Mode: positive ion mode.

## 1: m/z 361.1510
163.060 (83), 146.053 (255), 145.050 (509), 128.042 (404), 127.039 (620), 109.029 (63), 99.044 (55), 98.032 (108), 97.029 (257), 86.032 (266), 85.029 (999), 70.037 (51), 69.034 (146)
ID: Small ions: 163.060 C6H11O5+, 145.050 C6H9O4+, 127.039 C6H7O3+, 109.029 C6H5O2+, 99.044 C5H7O2+, 97.029 C5H5O2+, 85.029 C4H5O2+, 69.034 C4H5O+. Formula candidates: C17H21N4O5+, score 0.10. Eluted at 43 s.

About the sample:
Acquired on: Q Exactive
Method: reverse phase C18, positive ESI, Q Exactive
Material: Ketchup
Extract: methanol-water 1:1
Project: Burger ingredients common human diet
